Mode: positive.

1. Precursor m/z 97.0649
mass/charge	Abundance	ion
40.9884	18
41.0389	100	C3H5+ (loss of C3H4O)
43.0185	95	C2H3O+ (loss of C4H6)
51.0226	18	C4H3+ (loss of C2H6O)
54.9861	31
55.0173	21	C3H3O+ (loss of C3H6)
55.0540	65	C4H7+ (loss of C2H2O)
55.0815	3
55.9459	88
68.9831	27
77.0370	2
78.0414	16
Call: C6H9O+; most likely C6H8O as [M+H]+. No structure assigned. Confidence 0.76.

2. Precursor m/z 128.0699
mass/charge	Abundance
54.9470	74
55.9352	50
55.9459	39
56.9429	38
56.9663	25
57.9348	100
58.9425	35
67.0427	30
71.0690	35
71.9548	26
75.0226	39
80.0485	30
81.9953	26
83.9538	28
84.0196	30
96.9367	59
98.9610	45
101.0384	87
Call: Best ion formula, uncertain: C6H10NO2+. The call may need more than this one scan. Much of the strong signal is not assigned to this ion.

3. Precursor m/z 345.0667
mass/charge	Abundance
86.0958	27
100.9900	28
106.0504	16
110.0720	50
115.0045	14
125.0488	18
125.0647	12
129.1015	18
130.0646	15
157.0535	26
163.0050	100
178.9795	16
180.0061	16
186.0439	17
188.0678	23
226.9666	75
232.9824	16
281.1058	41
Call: Fragments with one fitting formula: 130.0646 C9H8N+, 106.0504 C3H8NO3+, 86.0958 C5H12N+. Possible markers: 86.0958 (leucine or isoleucine immonium).

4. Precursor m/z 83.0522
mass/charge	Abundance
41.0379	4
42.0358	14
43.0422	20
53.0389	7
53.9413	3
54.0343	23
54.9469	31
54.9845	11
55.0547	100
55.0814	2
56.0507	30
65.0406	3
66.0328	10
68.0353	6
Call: Not annotated.

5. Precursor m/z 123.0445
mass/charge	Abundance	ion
42.0339	13
51.0240	8	C4H3+ (loss of C3H4O2)
53.0160	4
54.0343	8
55.9345	14
67.0545	6	C5H7+ (loss of C2O2)
68.0320	9
77.0388	100	C6H5+ (loss of CH2O2)
78.0347	5
79.0559	7
80.0503	12
81.9375	20
93.0459	6
95.0451	8
95.0841	9
95.9529	12
108.0650	3
121.0688	6
Call: C7H7O2+; most likely C7H6O2 as [M+H]+. No structure assigned. Confidence 0.86.
Chance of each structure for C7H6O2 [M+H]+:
4-hydroxybenzaldehyde, O=Cc1ccc(O)cc1 (0.17)
none of these (0.83)

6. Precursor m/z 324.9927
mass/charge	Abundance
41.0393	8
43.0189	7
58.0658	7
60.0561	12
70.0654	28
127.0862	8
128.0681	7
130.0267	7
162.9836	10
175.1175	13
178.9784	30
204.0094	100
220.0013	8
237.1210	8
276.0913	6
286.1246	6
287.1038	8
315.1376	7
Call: Fragments with one fitting formula: 70.0654 C4H8N+, 58.0658 C3H8N+, 43.0189 C2H3O+, 41.0393 C3H5+. Possible markers: 70.0654 (proline immonium).

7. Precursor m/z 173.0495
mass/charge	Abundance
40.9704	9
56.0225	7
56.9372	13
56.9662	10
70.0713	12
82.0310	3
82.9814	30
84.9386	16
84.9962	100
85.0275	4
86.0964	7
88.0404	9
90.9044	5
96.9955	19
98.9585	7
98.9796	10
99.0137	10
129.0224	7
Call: Not annotated.

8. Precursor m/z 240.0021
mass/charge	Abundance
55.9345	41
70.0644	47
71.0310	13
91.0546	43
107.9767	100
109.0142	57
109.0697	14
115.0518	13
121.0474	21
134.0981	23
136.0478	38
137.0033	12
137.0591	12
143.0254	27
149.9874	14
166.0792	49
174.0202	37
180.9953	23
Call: Unknown.

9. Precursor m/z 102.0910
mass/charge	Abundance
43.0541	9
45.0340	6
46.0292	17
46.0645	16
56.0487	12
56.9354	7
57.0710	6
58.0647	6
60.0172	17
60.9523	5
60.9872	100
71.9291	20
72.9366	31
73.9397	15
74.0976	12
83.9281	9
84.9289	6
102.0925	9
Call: Best ion formula, uncertain: C5H12NO+. The call may need more than this one scan. Much of the strong signal is not assigned to this ion.

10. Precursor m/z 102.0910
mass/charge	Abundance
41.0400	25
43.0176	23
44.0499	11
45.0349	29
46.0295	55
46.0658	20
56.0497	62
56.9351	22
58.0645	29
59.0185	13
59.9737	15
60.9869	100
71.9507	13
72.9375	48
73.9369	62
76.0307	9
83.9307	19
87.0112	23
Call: Best ion formula, uncertain: C5H12NO+. Much of the strong signal is not assigned to this ion.

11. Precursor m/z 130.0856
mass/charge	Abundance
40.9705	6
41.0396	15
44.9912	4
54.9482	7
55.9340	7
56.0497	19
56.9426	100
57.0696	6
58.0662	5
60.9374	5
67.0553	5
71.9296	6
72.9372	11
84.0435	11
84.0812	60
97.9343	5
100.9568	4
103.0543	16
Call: Best ion formula, uncertain: C6H12NO2+. The call may need more than this one scan.

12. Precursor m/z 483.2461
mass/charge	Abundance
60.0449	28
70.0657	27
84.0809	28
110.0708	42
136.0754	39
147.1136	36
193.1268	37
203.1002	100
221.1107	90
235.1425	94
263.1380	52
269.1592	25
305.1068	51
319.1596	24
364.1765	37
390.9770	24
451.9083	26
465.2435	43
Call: Fragments with one fitting formula: 84.0809 C5H10N+, 70.0657 C4H8N+, 60.0449 C2H6NO+. Possible markers: 84.0809 (lysine or pipecolate immonium), 70.0657 (proline immonium).

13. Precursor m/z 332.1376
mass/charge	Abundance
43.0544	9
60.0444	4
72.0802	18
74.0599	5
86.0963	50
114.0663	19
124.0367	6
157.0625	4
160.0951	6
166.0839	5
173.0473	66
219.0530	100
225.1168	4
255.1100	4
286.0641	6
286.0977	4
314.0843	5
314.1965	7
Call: Fragments with one fitting formula: 86.0963 C5H12N+, 74.0599 C3H8NO+, 72.0802 C4H10N+, 43.0544 C3H7+. Possible markers: 86.0963 (leucine or isoleucine immonium).

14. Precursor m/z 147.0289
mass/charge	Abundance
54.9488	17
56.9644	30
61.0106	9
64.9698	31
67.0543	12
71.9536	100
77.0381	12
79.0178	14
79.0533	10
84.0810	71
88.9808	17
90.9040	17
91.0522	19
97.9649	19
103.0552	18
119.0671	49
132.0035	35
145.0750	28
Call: Fragments with one fitting formula: 79.0178 C5H3O+, 77.0381 C6H5+.

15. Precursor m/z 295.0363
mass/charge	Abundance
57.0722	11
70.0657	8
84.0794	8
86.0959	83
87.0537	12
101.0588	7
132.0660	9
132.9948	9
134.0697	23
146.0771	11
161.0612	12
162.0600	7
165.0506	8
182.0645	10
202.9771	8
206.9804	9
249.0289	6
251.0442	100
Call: Fragments with one fitting formula: 132.0660 C5H10NO3+, 86.0959 C5H12N+, 70.0657 C4H8N+. Possible markers: 86.0959 (leucine or isoleucine immonium).

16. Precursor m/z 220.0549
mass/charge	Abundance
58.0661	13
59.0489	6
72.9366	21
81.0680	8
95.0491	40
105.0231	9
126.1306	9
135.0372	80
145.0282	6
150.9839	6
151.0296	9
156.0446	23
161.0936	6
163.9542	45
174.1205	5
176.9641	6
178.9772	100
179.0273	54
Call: No confident match or formula.

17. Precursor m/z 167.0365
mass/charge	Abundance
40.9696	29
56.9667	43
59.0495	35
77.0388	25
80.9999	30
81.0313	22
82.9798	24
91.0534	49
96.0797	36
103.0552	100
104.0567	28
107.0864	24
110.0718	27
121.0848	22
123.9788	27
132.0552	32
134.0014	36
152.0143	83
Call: Fragments with one fitting formula: 103.0552 C8H7+, 77.0388 C6H5+, 59.0495 C3H7O+. Candidate ion formulas, none certain: C8H8ClN2+ (34% of fragment height).

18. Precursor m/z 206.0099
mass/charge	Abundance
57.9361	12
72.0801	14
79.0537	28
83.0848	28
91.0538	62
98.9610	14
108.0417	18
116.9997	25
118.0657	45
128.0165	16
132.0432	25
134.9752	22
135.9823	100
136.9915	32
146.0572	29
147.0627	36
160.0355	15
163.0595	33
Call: Unassigned.

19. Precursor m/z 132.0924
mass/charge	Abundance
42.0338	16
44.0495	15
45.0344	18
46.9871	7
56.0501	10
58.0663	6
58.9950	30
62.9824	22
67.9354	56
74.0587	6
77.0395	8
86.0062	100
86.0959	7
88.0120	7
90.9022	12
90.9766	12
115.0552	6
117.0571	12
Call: Fragments with one fitting formula: 77.0395 C6H5+.

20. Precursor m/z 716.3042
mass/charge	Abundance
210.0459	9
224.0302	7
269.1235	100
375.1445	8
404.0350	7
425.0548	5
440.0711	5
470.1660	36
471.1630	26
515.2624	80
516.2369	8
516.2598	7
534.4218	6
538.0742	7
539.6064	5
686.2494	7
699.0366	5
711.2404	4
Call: Candidate ion formulas, none certain: C40H46NO11+ (76% of fragment height).

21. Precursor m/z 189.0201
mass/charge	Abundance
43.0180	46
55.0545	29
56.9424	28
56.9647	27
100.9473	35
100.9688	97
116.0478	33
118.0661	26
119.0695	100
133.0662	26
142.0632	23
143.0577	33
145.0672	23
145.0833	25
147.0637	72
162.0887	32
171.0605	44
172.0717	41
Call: Fragments with one fitting formula: 55.0545 C4H7+, 43.0180 C2H3O+.

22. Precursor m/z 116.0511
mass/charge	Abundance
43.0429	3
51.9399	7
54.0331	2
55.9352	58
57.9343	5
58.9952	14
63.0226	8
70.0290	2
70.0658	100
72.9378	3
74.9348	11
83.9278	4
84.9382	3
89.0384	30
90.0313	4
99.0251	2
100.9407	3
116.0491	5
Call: Fragments with one fitting formula: 89.0384 C7H5+, 63.0226 C5H3+.

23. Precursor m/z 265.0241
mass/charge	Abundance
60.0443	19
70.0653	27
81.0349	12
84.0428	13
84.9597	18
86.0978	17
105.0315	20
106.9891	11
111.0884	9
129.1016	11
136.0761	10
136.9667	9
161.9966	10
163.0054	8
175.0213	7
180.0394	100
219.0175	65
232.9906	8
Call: Losses from the precursor: CH2O2 to 219.0175, C6H12O6 to 84.9597. Fragments with one fitting formula: 70.0653 C4H8N+, 60.0443 C2H6NO+. Possible markers: 70.0653 (proline immonium).

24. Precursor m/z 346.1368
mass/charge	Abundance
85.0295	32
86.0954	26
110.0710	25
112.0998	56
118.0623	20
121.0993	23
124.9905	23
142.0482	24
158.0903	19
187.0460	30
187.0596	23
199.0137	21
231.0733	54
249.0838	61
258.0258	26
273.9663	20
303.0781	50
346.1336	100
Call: Fragments with one fitting formula: 86.0954 C5H12N+, 85.0295 C4H5O2+. Possible markers: 86.0954 (leucine or isoleucine immonium).

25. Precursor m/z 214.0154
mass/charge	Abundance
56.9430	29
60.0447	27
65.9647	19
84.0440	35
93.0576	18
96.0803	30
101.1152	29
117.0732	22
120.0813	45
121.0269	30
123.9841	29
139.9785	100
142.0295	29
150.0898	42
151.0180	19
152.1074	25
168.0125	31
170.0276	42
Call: Fragments with one fitting formula: 84.0440 C4H6NO+, 60.0447 C2H6NO+. Possible markers: 84.0440 (glutamate or glutamine fragment).

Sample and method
Sample origin: Homo sapiens
Instrument: 6545 Q-TOF LC/MS
Study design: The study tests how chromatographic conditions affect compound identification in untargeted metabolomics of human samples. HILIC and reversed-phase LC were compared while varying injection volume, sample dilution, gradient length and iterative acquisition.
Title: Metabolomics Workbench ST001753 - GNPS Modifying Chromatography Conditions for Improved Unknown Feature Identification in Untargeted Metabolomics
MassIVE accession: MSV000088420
